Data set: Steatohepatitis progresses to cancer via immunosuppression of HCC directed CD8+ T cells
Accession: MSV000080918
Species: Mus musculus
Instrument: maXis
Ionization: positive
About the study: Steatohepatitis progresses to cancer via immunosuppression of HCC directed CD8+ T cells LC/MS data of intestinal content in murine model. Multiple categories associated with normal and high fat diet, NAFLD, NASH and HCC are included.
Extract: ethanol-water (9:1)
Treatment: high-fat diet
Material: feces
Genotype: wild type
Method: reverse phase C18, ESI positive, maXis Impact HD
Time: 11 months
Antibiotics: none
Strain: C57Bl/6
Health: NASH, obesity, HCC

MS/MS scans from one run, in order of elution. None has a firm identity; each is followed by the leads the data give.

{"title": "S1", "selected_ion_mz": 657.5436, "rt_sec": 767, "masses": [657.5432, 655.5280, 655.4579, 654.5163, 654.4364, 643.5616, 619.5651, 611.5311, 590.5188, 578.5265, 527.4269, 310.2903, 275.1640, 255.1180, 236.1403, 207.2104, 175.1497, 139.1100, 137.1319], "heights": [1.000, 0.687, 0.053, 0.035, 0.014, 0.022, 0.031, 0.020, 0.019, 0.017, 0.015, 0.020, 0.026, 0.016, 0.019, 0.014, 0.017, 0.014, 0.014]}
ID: Best ion formula, uncertain: C40H74NaO5+. This scan alone may not settle the call.

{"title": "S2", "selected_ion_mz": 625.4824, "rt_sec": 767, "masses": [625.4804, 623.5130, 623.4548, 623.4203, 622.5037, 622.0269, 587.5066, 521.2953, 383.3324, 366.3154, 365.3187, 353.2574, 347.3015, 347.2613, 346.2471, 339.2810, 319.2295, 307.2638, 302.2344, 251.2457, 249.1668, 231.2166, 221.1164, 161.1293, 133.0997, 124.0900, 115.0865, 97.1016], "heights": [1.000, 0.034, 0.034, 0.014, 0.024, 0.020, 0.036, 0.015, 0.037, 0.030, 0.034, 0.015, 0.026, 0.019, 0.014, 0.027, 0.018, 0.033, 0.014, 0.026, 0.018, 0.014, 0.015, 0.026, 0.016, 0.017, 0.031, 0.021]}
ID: Best ion formula, uncertain: C38H66NaO5+. Another ion of the same compound would help confirm this.

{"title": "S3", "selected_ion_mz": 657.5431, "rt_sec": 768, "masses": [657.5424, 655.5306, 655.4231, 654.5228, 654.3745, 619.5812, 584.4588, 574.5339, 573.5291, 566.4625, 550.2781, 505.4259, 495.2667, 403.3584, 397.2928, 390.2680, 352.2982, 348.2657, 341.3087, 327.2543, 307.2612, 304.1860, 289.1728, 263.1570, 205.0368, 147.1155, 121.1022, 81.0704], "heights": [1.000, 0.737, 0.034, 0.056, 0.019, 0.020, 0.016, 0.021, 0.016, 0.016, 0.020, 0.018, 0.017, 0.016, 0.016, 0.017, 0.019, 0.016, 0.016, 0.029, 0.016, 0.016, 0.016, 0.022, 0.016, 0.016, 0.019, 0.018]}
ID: Best ion formula, uncertain: C40H74NaO5+. This scan alone may not settle the call.

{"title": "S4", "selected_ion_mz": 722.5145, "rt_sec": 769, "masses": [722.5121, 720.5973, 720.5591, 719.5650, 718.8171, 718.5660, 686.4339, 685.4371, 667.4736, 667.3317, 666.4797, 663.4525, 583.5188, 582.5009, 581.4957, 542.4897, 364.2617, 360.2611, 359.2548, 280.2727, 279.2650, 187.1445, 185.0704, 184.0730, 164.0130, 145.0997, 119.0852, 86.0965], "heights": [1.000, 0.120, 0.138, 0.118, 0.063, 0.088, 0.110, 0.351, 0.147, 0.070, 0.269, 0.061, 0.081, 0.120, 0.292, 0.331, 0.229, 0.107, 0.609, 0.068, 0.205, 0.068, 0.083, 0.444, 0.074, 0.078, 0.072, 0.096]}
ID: Ion formula C41H73NO7P+; adduct and structure open. This scan alone may not settle the call. (p = 0.90).
Peaks: 722.5121: C41H73NO7P+ (precursor); 666.4797: C38H69NO6P+; 542.4897: C36H64NO2+; 359.2548: C23H35O3+; 279.2650: C19H35O+; 184.0730: C5H15NO4P+; 145.0997: C11H13+; 119.0852: C9H11+; 86.0965: C5H12N+

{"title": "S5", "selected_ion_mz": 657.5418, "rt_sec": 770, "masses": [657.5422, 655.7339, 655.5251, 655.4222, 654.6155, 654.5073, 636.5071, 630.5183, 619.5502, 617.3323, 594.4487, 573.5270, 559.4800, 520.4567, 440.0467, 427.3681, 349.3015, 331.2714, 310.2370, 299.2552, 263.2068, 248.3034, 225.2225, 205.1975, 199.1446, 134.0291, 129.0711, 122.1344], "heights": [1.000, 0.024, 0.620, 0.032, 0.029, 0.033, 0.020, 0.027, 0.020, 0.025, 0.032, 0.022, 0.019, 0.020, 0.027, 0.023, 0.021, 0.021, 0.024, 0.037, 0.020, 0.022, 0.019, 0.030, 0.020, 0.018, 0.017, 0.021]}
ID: Best ion formula, uncertain: C40H74NaO5+. This scan alone may not settle the call.

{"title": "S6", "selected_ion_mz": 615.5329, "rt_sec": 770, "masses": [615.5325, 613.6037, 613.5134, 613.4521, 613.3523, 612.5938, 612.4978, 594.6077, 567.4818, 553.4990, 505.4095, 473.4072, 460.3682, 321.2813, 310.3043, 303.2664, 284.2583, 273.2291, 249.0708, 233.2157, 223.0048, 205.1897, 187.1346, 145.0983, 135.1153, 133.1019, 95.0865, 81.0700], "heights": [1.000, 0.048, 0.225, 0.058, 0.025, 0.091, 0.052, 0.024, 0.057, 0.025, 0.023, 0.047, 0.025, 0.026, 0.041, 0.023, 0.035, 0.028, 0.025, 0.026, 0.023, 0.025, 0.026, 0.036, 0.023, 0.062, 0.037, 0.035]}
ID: Best ion formula, uncertain: C40H71O4+. This scan alone may not settle the call.

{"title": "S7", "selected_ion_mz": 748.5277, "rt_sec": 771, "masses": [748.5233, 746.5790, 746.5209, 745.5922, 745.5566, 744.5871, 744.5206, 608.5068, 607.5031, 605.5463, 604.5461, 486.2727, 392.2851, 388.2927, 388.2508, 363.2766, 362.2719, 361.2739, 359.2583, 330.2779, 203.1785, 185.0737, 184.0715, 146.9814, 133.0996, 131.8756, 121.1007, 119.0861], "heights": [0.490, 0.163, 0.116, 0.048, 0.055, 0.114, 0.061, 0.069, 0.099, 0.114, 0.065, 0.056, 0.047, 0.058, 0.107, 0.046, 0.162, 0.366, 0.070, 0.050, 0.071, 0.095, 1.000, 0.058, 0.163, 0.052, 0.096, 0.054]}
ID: Best ion formula, uncertain: C43H75NO7P+. Likely class: Glycerophospholipids. (p = 0.65).
Peaks: 605.5463: C39H73O4+; 604.5461: C42H70NO+; 388.2927: C21H43NO3P+; 361.2739: C23H37O3+; 359.2583: C23H35O3+; 330.2779: C22H36NO+; 203.1785: C15H23+; 184.0715: C5H15NO4P+; 133.0996: C10H13+; 121.1007: C9H13+; 119.0861: C9H11+

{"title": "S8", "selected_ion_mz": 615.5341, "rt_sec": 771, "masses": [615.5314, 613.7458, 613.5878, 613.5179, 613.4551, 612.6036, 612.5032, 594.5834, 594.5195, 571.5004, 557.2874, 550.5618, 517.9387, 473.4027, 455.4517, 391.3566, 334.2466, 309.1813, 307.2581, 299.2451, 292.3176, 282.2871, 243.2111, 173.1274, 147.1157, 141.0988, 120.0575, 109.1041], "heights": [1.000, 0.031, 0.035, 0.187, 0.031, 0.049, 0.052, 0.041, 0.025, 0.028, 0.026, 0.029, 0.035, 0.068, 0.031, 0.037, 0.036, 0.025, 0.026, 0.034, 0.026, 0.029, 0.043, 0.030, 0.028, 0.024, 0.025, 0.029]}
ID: Best ion formula, uncertain: C40H71O4+.

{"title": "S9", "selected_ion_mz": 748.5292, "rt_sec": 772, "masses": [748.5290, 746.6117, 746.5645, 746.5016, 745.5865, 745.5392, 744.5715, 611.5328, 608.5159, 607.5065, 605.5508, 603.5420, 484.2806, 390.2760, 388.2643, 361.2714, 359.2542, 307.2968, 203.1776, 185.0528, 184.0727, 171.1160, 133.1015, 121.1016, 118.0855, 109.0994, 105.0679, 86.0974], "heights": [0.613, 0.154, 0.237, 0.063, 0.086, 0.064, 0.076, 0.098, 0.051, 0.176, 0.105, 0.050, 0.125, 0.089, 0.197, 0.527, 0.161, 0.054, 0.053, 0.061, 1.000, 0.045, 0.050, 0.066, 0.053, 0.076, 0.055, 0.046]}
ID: Best ion formula, uncertain: C43H75NO7P+. Likely class: Glycerophospholipids. (p = 0.80).
Peaks: 748.5290: C43H75NO7P+ (precursor); 608.5159: C37H71NO3P+; 607.5065: C41H67O3+; 605.5508: C39H73O4+; 484.2806: C25H43NO6P+; 361.2714: C23H37O3+; 359.2542: C23H35O3+; 307.2968: C21H39O+; 203.1776: C15H23+; 184.0727: C5H15NO4P+; 171.1160: C13H15+; 133.1015: C10H13+; 121.1016: C9H13+; 118.0855: C5H12NO2+; 109.0994: C8H13+; 105.0679: C8H9+; 86.0974: C5H12N+

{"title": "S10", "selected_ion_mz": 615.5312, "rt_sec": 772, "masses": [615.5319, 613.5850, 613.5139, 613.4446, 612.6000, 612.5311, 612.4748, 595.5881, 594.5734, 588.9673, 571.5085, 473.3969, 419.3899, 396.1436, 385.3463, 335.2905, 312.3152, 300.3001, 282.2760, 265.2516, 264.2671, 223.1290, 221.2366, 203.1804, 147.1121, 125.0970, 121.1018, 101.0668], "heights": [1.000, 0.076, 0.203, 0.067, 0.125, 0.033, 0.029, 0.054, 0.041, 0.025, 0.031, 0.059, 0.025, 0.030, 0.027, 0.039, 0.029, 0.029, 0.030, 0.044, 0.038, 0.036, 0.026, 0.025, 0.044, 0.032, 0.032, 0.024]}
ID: Best ion formula, uncertain: C40H71O4+. This scan alone may not settle the call.

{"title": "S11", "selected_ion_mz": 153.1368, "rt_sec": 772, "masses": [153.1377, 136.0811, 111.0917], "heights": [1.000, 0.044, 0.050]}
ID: Best ion formula, uncertain: C9H17N2+. This scan alone may not settle the call. (p = 0.89).
Peaks: 153.1377: C9H17N2+ (precursor); 111.0917: C6H11N2+

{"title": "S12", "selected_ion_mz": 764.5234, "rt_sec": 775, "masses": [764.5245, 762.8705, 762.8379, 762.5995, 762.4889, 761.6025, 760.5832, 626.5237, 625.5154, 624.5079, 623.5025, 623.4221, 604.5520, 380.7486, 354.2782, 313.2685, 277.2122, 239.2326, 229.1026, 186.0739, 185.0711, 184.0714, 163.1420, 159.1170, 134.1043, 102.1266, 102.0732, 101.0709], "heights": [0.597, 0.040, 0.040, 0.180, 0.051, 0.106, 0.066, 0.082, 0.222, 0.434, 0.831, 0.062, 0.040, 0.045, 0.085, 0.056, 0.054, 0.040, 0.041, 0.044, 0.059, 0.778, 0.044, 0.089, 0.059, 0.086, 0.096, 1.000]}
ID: Ion formula C43H75NO8P+; adduct and structure open. (p = 0.97).
Peaks: 764.5245: C43H75NO8P+ (precursor); 625.5154: C41H69O4+; 624.5079: C37H71NO4P+; 623.5025: C41H67O4+; 184.0714: C5H15NO4P+; 159.1170: C12H15+; 102.1266: C6H16N+

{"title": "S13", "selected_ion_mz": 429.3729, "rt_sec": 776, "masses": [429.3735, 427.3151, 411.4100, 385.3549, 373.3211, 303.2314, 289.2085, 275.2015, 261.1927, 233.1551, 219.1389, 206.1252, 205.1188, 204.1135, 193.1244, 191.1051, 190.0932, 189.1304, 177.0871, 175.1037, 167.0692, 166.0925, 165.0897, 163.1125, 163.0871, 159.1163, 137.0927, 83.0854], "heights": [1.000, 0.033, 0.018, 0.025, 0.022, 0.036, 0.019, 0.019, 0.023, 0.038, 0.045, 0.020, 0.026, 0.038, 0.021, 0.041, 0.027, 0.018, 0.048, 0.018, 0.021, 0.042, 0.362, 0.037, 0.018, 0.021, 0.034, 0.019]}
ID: Best ion formula, uncertain: C29H49O2+. (p = 0.88).
Peaks: 429.3735: C29H49O2+ (precursor); 303.2314: C20H31O2+; 275.2015: C18H27O2+; 219.1389: C14H19O2+; 191.1051: C12H15O2+; 165.0897: C10H13O2+; 159.1163: C12H15+; 83.0854: C6H11+

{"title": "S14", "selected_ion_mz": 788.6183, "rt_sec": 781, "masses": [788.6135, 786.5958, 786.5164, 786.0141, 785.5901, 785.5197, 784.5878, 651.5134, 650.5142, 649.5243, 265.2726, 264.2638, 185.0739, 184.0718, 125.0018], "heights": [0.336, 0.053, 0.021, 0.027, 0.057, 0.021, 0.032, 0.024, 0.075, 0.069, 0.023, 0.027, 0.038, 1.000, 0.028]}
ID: Likely formula C44H86NO8P ([M+H]+, ion C44H87NO8P+). Likely class: Glycerophospholipids. (p = 0.83).
Peaks: 788.6135: C44H87NO8P+ (precursor); 650.5142: C35H73NO7P+; 184.0718: C5H15NO4P+

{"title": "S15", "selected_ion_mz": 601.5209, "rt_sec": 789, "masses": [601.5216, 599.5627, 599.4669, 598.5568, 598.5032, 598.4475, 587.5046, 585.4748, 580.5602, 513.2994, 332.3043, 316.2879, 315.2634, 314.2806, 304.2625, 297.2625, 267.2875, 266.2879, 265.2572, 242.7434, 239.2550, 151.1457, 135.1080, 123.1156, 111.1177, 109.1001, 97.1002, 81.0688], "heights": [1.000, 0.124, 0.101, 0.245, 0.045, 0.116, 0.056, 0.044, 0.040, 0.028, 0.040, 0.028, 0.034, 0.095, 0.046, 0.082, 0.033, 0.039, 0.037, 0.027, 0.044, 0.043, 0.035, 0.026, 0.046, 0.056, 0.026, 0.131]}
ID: Small ions: 111.1177 C8H15+, 97.1002 C7H13+.

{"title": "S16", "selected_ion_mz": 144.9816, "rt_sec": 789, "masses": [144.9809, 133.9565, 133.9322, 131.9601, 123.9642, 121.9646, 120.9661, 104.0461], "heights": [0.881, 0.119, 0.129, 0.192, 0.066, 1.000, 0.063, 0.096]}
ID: Likely inorganic or metal-containing ion. (p = 0.80)

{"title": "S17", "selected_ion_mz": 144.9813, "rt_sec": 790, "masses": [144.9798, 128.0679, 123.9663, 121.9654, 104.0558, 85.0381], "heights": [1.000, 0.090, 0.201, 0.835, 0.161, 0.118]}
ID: Best ion formula, uncertain: C2H7ClO3P+. This scan alone may not settle the call. Much of the strong signal is not assigned to this ion.

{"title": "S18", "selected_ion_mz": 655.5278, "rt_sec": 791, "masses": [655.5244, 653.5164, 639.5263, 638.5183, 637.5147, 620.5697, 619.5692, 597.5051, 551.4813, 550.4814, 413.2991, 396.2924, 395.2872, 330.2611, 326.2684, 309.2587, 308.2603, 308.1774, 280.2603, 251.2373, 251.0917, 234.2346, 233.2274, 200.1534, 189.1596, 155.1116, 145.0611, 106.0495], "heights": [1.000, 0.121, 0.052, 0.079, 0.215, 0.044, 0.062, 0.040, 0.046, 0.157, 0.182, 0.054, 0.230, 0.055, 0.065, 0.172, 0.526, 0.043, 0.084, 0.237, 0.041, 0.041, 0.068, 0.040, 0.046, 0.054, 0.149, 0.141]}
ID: Ion formula C37H71N2O7+; adduct and structure open. This scan alone may not settle the call. (p = 0.95).
Peaks: 655.5244: C37H71N2O7+ (precursor); 637.5147: C37H69N2O6+; 597.5051: C36H69O6+; 550.4814: C34H64NO4+; 413.2991: C22H41N2O5+; 395.2872: C22H39N2O4+; 330.2611: C18H36NO4+; 326.2684: C19H36NO3+; 309.2587: C23H33+; 280.2603: C18H34NO+; 251.2373: C17H31O+; 251.0917: C13H15O5+; 233.2274: C17H29+; 189.1596: C9H21N2O2+; 145.0611: C5H9N2O3+; 106.0495: C3H8NO3+

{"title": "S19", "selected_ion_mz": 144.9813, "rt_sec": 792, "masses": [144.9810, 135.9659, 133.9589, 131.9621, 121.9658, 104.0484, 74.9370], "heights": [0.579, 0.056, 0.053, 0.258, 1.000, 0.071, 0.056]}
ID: Likely inorganic or metal-containing ion. (p = 0.80)
